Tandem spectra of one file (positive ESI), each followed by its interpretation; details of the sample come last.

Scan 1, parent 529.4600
strong (>30%): 219.1742 [C15H23O+] 235.1693 [C15H23O2+] 487.4510 [C33H59O2+ (loss of C2H2O)] 529.4614 [C35H61O3+ (precursor)]
medium (5-30%): 107.0490 [C7H7O+] 149.0597 [C9H9O2+] 163.1118 [C11H15O+] 233.1899 [C16H25O+]
ID: Tentative composition C35H61O3+. RT = 1343 s.
Candidates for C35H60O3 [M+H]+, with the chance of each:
CCCCCCCCCCCCCCCCCCOC(=O)C=Cc1cc(C(C)(C)C)c(O)c(C(C)(C)C)c1: 0.12
other: 0.88

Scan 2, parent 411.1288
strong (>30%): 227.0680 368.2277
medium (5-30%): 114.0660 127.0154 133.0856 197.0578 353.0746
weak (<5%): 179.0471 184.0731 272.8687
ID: By mass alone: 133.0856 C6H13O3+, 114.0660 C4H8N3O+. RT = 138 s

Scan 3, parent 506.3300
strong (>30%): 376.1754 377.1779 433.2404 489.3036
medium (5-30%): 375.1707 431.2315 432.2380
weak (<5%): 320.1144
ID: Losses from the precursor: NH3 to 489.3036. Ranked ion formulas (unconfirmed): C29H48NO4S+ (42% of fragment height). RT = 369 s

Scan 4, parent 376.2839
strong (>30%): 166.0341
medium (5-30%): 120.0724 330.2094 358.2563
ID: Tentative composition C23H38NO3+. Some main peaks are unassigned, so the spectrum may be mixed. RT = 1540 s

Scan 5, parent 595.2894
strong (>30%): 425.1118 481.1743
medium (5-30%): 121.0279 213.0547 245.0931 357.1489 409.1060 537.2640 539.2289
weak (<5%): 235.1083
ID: Losses from the precursor: C4H8 to 539.2289. By mass alone: 121.0279 C7H5O2+. RT = 318 s

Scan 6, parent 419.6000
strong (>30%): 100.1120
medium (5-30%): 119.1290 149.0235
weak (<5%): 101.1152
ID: By mass alone: 119.1290 C4H15N4+, 100.1120 C6H14N+. RT = 970 s

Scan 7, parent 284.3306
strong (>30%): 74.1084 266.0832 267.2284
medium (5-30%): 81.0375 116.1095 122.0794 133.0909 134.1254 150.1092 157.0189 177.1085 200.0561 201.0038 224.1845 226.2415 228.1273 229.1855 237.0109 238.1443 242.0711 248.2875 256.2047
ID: Tentative composition C19H42N+. RT = 461 s

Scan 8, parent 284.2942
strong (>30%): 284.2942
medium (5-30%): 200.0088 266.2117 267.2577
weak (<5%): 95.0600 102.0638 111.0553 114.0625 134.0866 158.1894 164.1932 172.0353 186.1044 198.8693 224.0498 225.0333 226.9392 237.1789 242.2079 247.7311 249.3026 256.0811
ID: Tentative composition C18H38NO+. RT = 858 s

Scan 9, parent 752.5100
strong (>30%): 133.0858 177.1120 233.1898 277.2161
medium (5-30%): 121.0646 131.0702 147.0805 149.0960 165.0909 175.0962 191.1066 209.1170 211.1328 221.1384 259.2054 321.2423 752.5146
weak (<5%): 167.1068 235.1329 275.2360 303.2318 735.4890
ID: By mass alone: 165.0909 C10H13O2+, 149.0960 C10H13O+, 133.0858 C6H13O3+, 131.0702 C6H11O3+, 121.0646 C8H9O+. Often a marker: 133.0858 (polyethylene glycol unit); isomers are possible. Ranked ion formulas (unconfirmed): C45H70NO8+ (94% of fragment height). RT = 333 s

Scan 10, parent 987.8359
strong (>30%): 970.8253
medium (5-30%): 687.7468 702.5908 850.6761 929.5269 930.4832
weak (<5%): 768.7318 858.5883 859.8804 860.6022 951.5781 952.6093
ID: Tentative composition C65H111O6+. RT = 1282 s

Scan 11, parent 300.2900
strong (>30%): 283.2631 [C18H35O2+ (loss of NH3)] 300.2892 [C18H38NO2+ (precursor)]
medium (5-30%): 239.2368 [C16H31O+ (loss of C2H7NO)] 282.2790 [C18H36NO+ (loss of H2O)]
weak (<5%): 95.0852 [C7H11+] 109.1010 [C8H13+] 123.1168 [C9H15+]
ID: [M+H]+ of C18H37NO2; probably Palmitoylethanolamide, CCCCCCCCCCCCCCCC(=O)NCCO or a near isomer. Class: Organonitrogen compounds. RT = 532 s.
Candidates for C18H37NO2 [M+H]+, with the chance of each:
Palmitoylethanolamide, CCCCCCCCCCCCCCCC(=O)NCCO: 0.74
2-aminoethyl hexadecanoate, CCCCCCCCCCCCCCCC(=O)OCCN: 0.04
other: 0.22

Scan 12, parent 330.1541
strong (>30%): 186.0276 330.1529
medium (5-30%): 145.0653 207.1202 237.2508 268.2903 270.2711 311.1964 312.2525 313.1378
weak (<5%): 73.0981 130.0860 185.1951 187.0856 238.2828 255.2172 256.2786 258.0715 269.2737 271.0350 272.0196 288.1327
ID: By mass alone: 130.0860 C6H12NO2+. RT = 1362 s

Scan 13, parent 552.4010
strong (>30%): 198.0890 [C6H17NO4P+] 552.4023 [C28H59NO7P+ (precursor)]
medium (5-30%): 104.1068 [C5H14NO+] 355.3207 [C22H43O3+]
weak (<5%): 139.0156
ID: Tentatively CCCCCCCCCCCCCCCCCCCC(=O)OCC(CO)OP(=O)([O-])OCC[N+](C)(C)C or a related isomer (C28H58NO7P, [M+H]+). RT = 656 s

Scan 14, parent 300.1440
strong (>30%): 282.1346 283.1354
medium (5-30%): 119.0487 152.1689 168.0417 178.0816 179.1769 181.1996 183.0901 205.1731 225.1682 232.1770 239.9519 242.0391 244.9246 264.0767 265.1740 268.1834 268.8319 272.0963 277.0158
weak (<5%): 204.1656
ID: Losses from the precursor: H2O to 282.1346. By mass alone: 119.0487 C8H7O+. RT = 1082 s

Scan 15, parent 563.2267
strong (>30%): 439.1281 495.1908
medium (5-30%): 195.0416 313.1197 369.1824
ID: Unknown. RT = 278 s

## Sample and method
MS platform: LTQ Velos ETD
Method: lipidomics LC-MS/MS positive mode
Run type: pooled QC
Title: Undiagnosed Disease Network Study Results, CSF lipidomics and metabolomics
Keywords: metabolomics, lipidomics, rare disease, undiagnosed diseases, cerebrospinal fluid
